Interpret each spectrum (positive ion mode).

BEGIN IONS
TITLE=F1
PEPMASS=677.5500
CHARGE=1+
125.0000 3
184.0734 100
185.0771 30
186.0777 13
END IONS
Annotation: Reads as inorganic or metal-containing ion. This scan alone may not settle the call. Estimated probability 0.78. RT 963 s.

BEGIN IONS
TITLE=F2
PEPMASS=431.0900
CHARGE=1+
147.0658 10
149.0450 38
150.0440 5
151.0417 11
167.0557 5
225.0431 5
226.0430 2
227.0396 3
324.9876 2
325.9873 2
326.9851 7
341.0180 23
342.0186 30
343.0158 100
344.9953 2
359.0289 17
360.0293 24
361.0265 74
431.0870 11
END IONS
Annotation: Reads as inorganic or metal-containing ion. This scan alone may not settle the call. Estimated probability 0.78. RT 969 s.

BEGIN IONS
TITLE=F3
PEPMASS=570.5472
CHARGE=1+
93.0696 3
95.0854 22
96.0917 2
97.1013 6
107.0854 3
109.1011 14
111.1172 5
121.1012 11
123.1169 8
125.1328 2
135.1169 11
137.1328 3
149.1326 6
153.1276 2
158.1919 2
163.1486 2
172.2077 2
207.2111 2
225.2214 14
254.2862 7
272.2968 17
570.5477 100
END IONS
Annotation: Low-mass fragments fit 163.1486 C12H19+, 153.1276 C10H17O+, 149.1326 C11H17+, 137.1328 C10H17+, 135.1169 C10H15+, 125.1328 C9H17+, 123.1169 C9H15+, 121.1012 C9H13+, 111.1172 C8H15+, 109.1011 C8H13+, 107.0854 C8H11+, 97.1013 C7H13+, 95.0854 C7H11+, 93.0696 C7H9+. RT 970 s.

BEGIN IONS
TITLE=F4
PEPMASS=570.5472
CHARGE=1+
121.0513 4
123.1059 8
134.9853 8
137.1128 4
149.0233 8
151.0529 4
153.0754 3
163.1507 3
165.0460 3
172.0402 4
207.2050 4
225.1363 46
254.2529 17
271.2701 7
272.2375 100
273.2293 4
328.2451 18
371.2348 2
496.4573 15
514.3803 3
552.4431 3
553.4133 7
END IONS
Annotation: Candidate ion formulas, none certain: C35H72NO4+, score 0.26. RT 971 s.

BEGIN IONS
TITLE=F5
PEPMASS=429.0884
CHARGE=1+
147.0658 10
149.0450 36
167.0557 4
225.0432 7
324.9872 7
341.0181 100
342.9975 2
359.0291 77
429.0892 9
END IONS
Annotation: Reads as siloxane background ion. Estimated probability 0.95. RT 977 s.

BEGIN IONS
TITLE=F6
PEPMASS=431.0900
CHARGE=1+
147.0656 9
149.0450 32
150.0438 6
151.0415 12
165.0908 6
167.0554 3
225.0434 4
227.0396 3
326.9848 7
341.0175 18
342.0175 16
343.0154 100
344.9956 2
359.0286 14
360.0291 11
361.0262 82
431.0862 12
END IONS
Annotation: Reads as inorganic or metal-containing ion. This scan alone may not settle the call. Estimated probability 0.78. RT 978 s.

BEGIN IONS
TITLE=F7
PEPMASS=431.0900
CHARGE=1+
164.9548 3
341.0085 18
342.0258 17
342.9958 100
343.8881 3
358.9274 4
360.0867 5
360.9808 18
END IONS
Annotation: Reads as inorganic or metal-containing ion. This scan alone may not settle the call. Estimated probability 0.77. RT 978 s.

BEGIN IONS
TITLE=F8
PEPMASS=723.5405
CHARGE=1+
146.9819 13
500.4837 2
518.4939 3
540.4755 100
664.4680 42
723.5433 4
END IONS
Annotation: Tentatively the lipid SM 34:2;O2 (C39H77N2O6P, [M+Na]+). Estimated probability 0.55. RT 985 s.
Annotated peaks: 723.5433 C39H77N2NaO6P+ (precursor); 664.4680 C36H68NNaO6P+ (loss of C3H9N); 146.9819 C2H5NaO4P+

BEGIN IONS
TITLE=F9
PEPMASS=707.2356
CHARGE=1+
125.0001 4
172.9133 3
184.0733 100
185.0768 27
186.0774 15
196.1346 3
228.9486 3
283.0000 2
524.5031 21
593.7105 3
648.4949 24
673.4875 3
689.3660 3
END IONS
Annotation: Candidate ion formulas, none certain: C38H40KN2O9+, score 0.65. Top candidate: [M+K]+ of C38H40N2O9. RT 989 s.

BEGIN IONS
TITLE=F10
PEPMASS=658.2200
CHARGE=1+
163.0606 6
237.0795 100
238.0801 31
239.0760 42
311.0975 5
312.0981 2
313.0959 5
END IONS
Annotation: Candidate ion formulas, none certain: C29H37N3NaO13+, score 0.18. RT 1002 s.

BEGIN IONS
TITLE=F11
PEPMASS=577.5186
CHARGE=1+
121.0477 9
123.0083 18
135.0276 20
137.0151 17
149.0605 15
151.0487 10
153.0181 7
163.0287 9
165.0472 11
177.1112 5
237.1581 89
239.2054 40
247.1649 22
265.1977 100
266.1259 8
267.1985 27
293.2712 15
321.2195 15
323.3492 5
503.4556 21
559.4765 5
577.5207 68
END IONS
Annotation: The ion is C37H69O4+. This scan alone may not settle the call. Much of the strong signal is not assigned to this ion. RT 1011 s.

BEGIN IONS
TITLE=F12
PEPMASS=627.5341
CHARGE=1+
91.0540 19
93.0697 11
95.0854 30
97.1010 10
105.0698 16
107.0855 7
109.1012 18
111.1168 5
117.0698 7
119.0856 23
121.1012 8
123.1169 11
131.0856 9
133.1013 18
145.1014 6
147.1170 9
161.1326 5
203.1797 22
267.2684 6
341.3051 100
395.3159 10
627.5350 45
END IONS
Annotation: Ion formula probably C41H71O4+. RT 1017 s.
Annotated peaks: 627.5350 C41H71O4+ (precursor); 395.3159 C24H43O4+; 341.3051 C21H41O3+; 267.2684 C18H35O+; 203.1797 C15H23+; 161.1326 C12H17+; 147.1170 C11H15+; 145.1014 C11H13+; 133.1013 C10H13+; 131.0856 C10H11+; 123.1169 C9H15+; 121.1012 C9H13+; 119.0856 C9H11+; 117.0698 C9H9+; 111.1168 C8H15+; 109.1012 C8H13+; 107.0855 C8H11+; 105.0698 C8H9+; 97.1010 C7H13+; 95.0854 C7H11+; 93.0697 C7H9+; 91.0540 C7H7+

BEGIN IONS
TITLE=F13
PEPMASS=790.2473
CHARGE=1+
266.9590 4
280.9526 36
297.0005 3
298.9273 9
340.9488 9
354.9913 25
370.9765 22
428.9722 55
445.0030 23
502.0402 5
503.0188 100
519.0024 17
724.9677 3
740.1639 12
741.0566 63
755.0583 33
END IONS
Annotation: Reads as siloxane background ion. This scan alone may not settle the call. Estimated probability 0.93. RT 1019 s.

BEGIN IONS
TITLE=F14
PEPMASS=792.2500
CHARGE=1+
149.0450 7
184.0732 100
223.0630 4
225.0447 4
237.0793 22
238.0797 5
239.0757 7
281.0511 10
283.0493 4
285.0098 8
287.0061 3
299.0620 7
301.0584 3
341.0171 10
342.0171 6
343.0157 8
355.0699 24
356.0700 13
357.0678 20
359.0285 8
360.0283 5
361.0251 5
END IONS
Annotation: Reads as siloxane background ion. This scan alone may not settle the call. Estimated probability 0.93. RT 1020 s.

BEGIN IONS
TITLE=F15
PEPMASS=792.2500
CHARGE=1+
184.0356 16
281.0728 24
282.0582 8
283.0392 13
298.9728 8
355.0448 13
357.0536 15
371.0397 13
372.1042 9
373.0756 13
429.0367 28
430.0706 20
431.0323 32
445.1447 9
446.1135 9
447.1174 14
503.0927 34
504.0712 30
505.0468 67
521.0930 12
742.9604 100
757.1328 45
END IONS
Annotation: Reads as siloxane background ion. This scan alone may not settle the call. Estimated probability 0.93. RT 1020 s.

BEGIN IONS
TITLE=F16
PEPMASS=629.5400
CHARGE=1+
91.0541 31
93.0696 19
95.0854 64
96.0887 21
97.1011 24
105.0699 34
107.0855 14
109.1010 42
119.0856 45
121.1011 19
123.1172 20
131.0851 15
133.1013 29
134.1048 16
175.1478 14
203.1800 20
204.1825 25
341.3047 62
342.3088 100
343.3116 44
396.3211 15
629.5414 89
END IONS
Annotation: Ion formula probably C41H71O4+. Likely class: Glycerolipids. The selected precursor is its M+2 isotope peak. Estimated probability 0.83. RT 1024 s.

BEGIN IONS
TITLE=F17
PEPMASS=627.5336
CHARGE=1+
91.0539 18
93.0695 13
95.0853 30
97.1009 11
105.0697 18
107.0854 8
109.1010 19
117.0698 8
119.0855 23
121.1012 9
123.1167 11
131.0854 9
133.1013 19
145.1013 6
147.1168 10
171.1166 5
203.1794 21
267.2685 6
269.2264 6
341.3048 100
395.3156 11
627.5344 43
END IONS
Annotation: Ion formula probably C41H71O4+. RT 1026 s.
Annotated peaks: 627.5344 C41H71O4+ (precursor); 395.3156 C24H43O4+; 341.3048 C21H41O3+; 269.2264 C20H29+; 267.2685 C18H35O+; 203.1794 C15H23+; 171.1166 C13H15+; 147.1168 C11H15+; 145.1013 C11H13+; 133.1013 C10H13+; 131.0854 C10H11+; 123.1167 C9H15+; 121.1012 C9H13+; 119.0855 C9H11+; 117.0698 C9H9+; 109.1010 C8H13+; 107.0854 C8H11+; 105.0697 C8H9+; 97.1009 C7H13+; 95.0853 C7H11+; 93.0695 C7H9+; 91.0539 C7H7+

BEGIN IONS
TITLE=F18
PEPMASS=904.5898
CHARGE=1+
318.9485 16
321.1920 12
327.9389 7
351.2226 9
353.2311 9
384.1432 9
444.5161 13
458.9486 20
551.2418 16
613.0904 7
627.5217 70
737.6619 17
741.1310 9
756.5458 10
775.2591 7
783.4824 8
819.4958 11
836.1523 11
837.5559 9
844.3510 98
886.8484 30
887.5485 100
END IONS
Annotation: Ion formula probably C47H87NO13P+. RT 1028 s.

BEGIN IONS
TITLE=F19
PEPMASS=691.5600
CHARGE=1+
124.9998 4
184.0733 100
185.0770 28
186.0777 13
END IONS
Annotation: Reads as inorganic or metal-containing ion. This scan alone may not settle the call. Estimated probability 0.62. RT 1030 s.

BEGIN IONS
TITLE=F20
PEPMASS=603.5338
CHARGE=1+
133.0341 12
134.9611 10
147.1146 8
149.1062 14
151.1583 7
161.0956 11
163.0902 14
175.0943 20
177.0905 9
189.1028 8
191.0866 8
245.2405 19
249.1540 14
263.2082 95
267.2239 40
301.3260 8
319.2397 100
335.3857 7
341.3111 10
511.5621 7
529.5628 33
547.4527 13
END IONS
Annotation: Ion formula probably C39H71O4+. This scan alone may not settle the call. Much of the strong signal is not assigned to this ion. RT 1042 s.

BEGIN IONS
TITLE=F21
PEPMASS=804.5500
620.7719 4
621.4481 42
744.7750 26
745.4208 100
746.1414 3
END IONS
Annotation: The ion is C44H80NNaO8P+. This scan alone may not settle the call. Much of the strong signal is not assigned to this ion. RT 1050 s.

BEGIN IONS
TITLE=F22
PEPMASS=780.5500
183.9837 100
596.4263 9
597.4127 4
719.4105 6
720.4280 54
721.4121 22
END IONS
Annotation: Ion formula probably C44H79NO8P+. Much of the strong signal is not assigned to this ion. RT 1054 s.

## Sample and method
Organism: Homo sapiens
MS platform: LTQ Velos ETD
Material: blood plasma
Method: LC-MS/MS lipidomics, positive mode
Clinical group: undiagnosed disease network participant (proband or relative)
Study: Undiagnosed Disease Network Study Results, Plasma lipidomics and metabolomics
